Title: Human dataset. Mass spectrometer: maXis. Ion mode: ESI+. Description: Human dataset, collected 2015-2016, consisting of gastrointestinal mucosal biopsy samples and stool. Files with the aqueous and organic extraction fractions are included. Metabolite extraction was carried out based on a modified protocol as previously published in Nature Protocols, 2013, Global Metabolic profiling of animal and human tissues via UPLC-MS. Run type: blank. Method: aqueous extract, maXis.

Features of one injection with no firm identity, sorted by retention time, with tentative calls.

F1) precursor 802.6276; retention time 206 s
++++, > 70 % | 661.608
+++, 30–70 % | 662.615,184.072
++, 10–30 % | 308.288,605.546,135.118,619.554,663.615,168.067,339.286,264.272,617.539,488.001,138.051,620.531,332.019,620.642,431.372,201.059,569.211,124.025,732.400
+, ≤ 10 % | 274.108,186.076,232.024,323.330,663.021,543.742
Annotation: Best ion formula, uncertain: C45H89NO8P+. Likely class: Glycerophospholipids.
Peaks: 184.072 C5H15NO4P+; 274.108 C15H16NO4+; 323.330 C22H43O+; 339.286 C21H39O3+; 431.372 C25H51O5+; 605.546 C39H73O4+; 620.531 C35H75NO5P+; 661.608 C43H81O4+; 662.615 C39H85NO4P+

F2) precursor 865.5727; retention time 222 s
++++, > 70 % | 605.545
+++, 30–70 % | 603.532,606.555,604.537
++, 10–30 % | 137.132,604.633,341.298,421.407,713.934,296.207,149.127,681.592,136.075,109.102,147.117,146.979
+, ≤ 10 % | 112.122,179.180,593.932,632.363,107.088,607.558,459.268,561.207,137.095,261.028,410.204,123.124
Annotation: A weak lead: PI 36:1, C45H85O13P, [M+H]+. A better scan would help confirm this.
Peaks: 109.102 C8H13+; 137.095 C9H13O+; 137.132 C10H17+; 147.117 C11H15+; 179.180 C13H23+; 603.532 C39H71O4+; 681.592 C42H82O4P+

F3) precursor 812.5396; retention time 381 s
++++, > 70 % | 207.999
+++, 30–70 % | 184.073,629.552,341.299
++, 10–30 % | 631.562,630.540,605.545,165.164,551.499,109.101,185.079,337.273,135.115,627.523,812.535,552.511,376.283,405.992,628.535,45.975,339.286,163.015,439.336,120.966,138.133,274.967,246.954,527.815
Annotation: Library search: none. Formula: undetermined. Fragments with one fitting formula: 165.164 C12H21+, 109.101 C8H13+.
